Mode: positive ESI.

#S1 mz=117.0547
71.0495 (100, C4H7O+ loss of CH2O2), 99.0442 (80, C5H7O2+ loss of H2O), 98.9843 (75), 73.0288 (54, C3H5O2+ loss of C2H4O), 117.0548 (42, C5H9O3+ precursor), 115.0545 (27), 94.9436 (24), 81.0337 (22, C5H5O+ loss of 2 H2O), 76.9334 (20), 71.0133 (19, C3H3O2+ loss of C2H6O), 72.9375 (19), 90.9478 (19), 94.0362 (15), 71.9296 (13), 97.0079 (11), 111.9564 (10), 112.9543 (10), 75.9359 (6), 93.9461 (5), 91.0546 (5), 93.0370 (5), 74.9378 (5)
Call: Likely formula C5H8O3 ([M+H]+, ion C5H9O3+). Confidence 0.73. Elutes at 5.9 min.

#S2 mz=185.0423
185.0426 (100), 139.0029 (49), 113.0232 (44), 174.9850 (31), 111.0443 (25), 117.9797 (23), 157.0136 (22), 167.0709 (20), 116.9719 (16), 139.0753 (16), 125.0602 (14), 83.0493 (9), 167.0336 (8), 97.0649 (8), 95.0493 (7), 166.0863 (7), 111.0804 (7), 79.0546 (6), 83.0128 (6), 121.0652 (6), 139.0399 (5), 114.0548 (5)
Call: Best ion formula, uncertain: C6H10NaO5+. A better scan would help confirm this. Elutes at 5.9 min.

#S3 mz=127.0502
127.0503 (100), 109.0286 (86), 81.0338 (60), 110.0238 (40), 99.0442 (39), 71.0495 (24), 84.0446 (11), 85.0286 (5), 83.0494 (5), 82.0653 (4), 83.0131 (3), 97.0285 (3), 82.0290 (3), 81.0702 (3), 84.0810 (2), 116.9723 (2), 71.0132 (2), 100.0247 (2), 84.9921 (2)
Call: Composition C5H7N2O2+; not identified further. Elutes at 5.9 min.

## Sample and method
Organism listed for the study: Solanum lycopersicum
Mass spectrometer: Q Exactive
Sample metadata: method: Scherzo column, positive ESI, Q Exactive; material: soil; extract: methanol-water (1:1)
Data set: Tomato Endophyte Positive Mode
